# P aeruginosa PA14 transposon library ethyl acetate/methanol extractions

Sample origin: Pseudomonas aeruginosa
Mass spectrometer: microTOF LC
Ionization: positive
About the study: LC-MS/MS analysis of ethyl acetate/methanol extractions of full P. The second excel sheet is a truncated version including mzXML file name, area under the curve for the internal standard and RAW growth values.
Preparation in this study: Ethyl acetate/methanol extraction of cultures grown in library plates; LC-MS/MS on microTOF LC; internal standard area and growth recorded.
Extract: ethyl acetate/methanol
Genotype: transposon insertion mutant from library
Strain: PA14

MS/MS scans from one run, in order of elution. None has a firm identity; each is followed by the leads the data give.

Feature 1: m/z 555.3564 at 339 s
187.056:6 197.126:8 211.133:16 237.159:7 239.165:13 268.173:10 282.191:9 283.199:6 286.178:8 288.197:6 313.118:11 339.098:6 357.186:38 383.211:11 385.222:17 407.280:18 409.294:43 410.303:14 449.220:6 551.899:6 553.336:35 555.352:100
C28H52NaO9+; most likely C28H52O9 as [M+Na]+. No structure assigned. A better scan would help confirm this.
Annotated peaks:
239.165: C14H23O3+
357.186: C16H30NaO7+
407.280: C22H40NaO5+
555.352: C28H52NaO9+ (precursor)
Ranked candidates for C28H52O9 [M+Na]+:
0.30 CCCCCCCCCC(CC(=O)O)OC(=O)CC(CCCCCCC)OC1OC(C)C(O)C(O)C1O
0.10 CCCCCCCCCC(CC(=O)OC(CCCCCCC)CC(=O)O)OC1OC(C)C(O)C(O)C1O
0.60 something else

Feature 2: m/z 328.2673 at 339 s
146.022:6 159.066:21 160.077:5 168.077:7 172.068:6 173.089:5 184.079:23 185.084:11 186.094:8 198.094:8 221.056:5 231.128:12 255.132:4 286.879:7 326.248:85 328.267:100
Ion formula probably C22H34NO+.

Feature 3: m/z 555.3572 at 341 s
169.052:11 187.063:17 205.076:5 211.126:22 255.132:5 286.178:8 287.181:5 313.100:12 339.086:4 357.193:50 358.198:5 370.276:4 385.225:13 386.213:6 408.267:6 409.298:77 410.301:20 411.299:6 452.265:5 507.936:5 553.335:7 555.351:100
C28H52NaO9+; most likely C28H52O9 as [M+Na]+. No structure assigned. A better scan would help confirm this.
Annotated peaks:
357.193: C18H29O7+
385.225: C20H33O7+
409.298: C24H41O5+
411.299: C20H43O8+
555.351: C28H52NaO9+ (precursor)
Ranked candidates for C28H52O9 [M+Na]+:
0.30 CCCCCCCCCC(CC(=O)O)OC(=O)CC(CCCCCCC)OC1OC(C)C(O)C(O)C1O
0.10 CCCCCCCCCC(CC(=O)OC(CCCCCCC)CC(=O)O)OC1OC(C)C(O)C(O)C1O
0.60 something else

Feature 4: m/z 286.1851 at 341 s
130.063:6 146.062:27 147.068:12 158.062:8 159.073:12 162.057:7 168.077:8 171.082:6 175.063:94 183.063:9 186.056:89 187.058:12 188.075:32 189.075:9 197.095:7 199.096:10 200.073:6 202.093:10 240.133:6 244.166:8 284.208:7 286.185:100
Probably not a sample metabolite as such: calcium adduct ion, CaC17H28N+.

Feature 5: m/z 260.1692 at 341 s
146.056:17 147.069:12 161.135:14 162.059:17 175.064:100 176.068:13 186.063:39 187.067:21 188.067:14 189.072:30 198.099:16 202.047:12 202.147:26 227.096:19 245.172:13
Probably not a sample metabolite as such: calcium adduct ion, CaC15H26N+. A better scan would help confirm this.

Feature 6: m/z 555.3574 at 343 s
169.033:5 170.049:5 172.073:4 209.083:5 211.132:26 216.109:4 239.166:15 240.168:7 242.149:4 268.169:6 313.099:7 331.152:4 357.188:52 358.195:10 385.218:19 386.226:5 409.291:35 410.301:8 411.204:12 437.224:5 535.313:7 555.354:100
C28H52NaO9+; most likely C28H52O9 as [M+Na]+. No structure assigned. A better scan would help confirm this.
Annotated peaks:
169.033: C4H9O7+
239.166: C14H23O3+
409.291: C22H42NaO5+
555.354: C28H52NaO9+ (precursor)
Ranked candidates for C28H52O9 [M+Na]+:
0.32 CCCCCCCCCC(CC(=O)O)OC(=O)CC(CCCCCCC)OC1OC(C)C(O)C(O)C1O
0.08 CCCCCCCCCC(CC(=O)OC(CCCCCCC)CC(=O)O)OC1OC(C)C(O)C(O)C1O
0.60 something else

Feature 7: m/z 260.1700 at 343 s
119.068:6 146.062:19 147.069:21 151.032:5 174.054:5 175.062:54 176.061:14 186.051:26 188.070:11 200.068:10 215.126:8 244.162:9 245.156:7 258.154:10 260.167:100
Probably not a sample metabolite as such: calcium adduct ion, CaC15H26N+. A better scan would help confirm this.

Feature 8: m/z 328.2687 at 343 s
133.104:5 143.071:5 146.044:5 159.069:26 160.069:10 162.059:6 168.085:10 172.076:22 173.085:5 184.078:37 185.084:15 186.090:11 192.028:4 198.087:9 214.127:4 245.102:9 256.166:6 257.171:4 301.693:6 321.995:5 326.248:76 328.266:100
Ion formula probably C22H34NO+.
